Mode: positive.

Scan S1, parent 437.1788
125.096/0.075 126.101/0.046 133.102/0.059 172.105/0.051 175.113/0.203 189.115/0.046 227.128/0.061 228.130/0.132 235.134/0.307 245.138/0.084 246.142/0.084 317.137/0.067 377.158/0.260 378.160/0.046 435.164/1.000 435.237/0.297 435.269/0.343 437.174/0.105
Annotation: Ion C20H30NaO9+, likely [M+Na]+ of C20H30O9; structure open. Retention time: 4.8 min.

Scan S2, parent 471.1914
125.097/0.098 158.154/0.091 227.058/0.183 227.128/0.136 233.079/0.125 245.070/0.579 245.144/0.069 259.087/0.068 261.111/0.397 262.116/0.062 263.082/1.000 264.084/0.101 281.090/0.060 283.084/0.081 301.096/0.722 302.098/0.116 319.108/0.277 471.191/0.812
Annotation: Low-mass fragments fit 125.097 C8H13O+. Formula candidates: C20H31N4O7S+, score 0.12. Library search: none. Retention time: 4.9 min.

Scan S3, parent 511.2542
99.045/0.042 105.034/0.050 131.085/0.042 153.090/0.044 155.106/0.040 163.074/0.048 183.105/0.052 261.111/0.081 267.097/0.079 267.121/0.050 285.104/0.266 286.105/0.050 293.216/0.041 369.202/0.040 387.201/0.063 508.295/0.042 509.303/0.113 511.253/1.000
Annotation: Low-mass fragments fit 131.085 C10H11+, 99.045 C5H7O2+. No confident formula. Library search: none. Retention time: 5.0 min.

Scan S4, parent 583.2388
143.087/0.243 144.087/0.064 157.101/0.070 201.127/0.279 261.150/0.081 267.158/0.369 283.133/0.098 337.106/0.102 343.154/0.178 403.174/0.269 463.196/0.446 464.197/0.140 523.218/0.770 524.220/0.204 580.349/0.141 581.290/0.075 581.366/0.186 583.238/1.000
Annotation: Best ion formula, uncertain: C28H39O13+. Retention time: 5.1 min.
Assigned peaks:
143.087 = C11H11+
201.127 = C14H17O+
261.150 = C16H21O3+
267.158 = C15H23O4+
283.133 = C18H19O3+
343.154 = C20H23O5+
463.196 = C24H31O9+
523.218 = C26H35O11+
583.238 = precursor

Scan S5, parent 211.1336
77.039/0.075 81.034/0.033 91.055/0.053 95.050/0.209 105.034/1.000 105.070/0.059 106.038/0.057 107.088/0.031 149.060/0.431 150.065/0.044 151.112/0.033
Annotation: Ion C12H19O3+, likely [M+H]+ of C12H18O3; structure open. Retention time: 5.0 min.
Assigned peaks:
77.039 = C6H5+
91.055 = C7H7+
95.050 = C6H7O+
105.034 = C7H5O+
105.070 = C8H9+
149.060 = C9H9O2+

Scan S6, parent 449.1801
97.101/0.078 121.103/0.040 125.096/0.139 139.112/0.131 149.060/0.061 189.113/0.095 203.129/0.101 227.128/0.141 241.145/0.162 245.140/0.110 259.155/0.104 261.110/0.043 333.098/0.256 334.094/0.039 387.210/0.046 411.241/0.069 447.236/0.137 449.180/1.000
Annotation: Best ion formula, uncertain: C21H30NaO9+. This scan alone may not settle the call. Retention time: 5.1 min.
Assigned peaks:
97.101 = C7H13+
125.096 = C8H13O+
139.112 = C9H15O+
149.060 = C9H9O2+
189.113 = C9H17O4+
203.129 = C10H19O4+
227.128 = C12H19O4+
241.145 = C13H21O4+
245.140 = C12H21O5+
259.155 = C13H23O5+
261.110 = C13H18NaO4+
449.180 = precursor

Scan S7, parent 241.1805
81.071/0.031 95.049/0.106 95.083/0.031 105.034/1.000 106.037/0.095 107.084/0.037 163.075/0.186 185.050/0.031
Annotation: Best ion formula, uncertain: C14H25O3+. The call may need more than this one scan. Retention time: 5.1 min.
Assigned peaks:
95.049 = C6H7O+
105.034 = C7H5O+

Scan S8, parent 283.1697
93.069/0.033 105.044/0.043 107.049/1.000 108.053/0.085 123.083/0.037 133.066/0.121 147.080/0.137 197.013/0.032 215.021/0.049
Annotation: Best ion formula, uncertain: C19H23O2+. This scan alone may not settle the call. Retention time: 4.9 min.
Assigned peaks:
107.049 = C7H7O+
133.066 = C9H9O+
147.080 = C10H11O+

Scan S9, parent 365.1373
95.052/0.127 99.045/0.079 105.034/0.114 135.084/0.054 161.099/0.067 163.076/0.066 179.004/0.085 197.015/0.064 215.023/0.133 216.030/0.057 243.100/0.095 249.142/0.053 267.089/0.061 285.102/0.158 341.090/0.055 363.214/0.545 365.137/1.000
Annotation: Best ion formula, uncertain: C20H22NaO5+. This scan alone may not settle the call. Retention time: 4.9 min.

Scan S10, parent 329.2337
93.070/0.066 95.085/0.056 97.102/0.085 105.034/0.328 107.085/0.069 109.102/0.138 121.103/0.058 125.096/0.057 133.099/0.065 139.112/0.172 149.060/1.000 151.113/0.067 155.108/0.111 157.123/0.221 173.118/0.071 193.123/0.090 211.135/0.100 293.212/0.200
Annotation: Tentatively the lipid FA 18:2;O3 (C18H32O5, [M+H]+). Retention time: 5.0 min.
Assigned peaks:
93.070 = C7H9+
95.085 = C7H11+
97.102 = C7H13+
105.034 = C7H5O+
107.085 = C8H11+
109.102 = C8H13+
125.096 = C8H13O+
139.112 = C9H15O+
149.060 = C9H9O2+
155.108 = C9H15O2+
157.123 = C9H17O2+
173.118 = C9H17O3+
211.135 = C12H19O3+
293.212 = C18H29O3+

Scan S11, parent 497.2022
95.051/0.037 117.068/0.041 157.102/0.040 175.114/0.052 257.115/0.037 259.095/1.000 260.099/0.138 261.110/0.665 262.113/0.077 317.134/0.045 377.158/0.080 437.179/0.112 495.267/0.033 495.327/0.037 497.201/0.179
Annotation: Ion C22H34NaO11+, likely [M+Na]+ of C22H34O11; structure open. This scan alone may not settle the call. Retention time: 4.8 min.
Assigned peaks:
157.102 = C12H13+
259.095 = C13H16NaO4+
261.110 = C13H18NaO4+
377.158 = C18H26NaO7+
437.179 = C20H30NaO9+
497.201 = precursor

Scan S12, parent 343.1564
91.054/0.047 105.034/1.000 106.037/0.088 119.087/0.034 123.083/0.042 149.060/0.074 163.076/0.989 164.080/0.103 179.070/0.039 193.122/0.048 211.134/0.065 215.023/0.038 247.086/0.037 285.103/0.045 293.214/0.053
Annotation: [M+H]+ of C20H22O5; best candidate, uncertain: Di(propylene glycol) dibenzoate, CC(COCC(C)OC(=O)c1ccccc1)OC(=O)c1ccccc1. Class: Benzene and substituted derivatives. Retention time: 5.0 min.
Chance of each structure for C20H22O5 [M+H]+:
Di(propylene glycol) dibenzoate, CC(COCC(C)OC(=O)c1ccccc1)OC(=O)c1ccccc1, p=58%
2-(2-benzoyloxypropoxy)propyl benzoate, CC(COC(=O)c1ccccc1)OCC(C)OC(=O)c1ccccc1, p=11%
3-(3-benzoyloxypropoxy)propyl benzoate, O=C(OCCCOCCCOC(=O)c1ccccc1)c1ccccc1, p=10%
2-(1-benzoyloxypropan-2-yloxy)propyl benzoate, CC(COC(=O)c1ccccc1)OC(C)COC(=O)c1ccccc1, p=9%
not listed, p=12%
Assigned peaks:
91.054 = C7H7+
105.034 = C7H5O+
149.060 = C9H9O2+
163.076 = C10H11O2+
193.122 = C12H17O2+
211.134 = C12H19O3+

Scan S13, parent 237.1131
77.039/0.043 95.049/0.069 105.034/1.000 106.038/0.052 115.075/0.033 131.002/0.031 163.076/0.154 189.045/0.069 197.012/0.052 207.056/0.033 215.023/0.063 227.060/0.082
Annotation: Ion C13H17O4+, likely [M+H]+ of C13H16O4; structure open. Class: Benzene and substituted derivatives. Retention time: 4.8 min.
Assigned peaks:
77.039 = C6H5+
95.049 = C6H7O+
105.034 = C7H5O+
163.076 = C10H11O2+

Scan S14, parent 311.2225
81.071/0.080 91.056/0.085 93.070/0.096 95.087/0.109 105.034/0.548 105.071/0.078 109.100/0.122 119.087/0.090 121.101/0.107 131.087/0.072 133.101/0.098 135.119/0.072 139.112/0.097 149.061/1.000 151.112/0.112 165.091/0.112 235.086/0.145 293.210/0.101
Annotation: Ion formula C18H31O4+; adduct and structure open. This scan alone may not settle the call. Retention time: 5.0 min.
Assigned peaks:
81.071 = C6H9+
93.070 = C7H9+
105.034 = C7H5O+
105.071 = C8H9+
121.101 = C9H13+
131.087 = C10H11+
133.101 = C10H13+
139.112 = C9H15O+
149.061 = C9H9O2+
151.112 = C10H15O+
165.091 = C10H13O2+

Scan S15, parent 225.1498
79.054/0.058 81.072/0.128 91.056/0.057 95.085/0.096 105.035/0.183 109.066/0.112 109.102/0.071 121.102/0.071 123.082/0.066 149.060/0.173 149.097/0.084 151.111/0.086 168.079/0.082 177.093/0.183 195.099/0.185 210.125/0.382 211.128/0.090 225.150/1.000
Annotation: Ion formula C13H21O3+; adduct and structure open. This scan alone may not settle the call. Retention time: 5.0 min.

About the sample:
Species: Homo sapiens
Mass spectrometer: maXis
Study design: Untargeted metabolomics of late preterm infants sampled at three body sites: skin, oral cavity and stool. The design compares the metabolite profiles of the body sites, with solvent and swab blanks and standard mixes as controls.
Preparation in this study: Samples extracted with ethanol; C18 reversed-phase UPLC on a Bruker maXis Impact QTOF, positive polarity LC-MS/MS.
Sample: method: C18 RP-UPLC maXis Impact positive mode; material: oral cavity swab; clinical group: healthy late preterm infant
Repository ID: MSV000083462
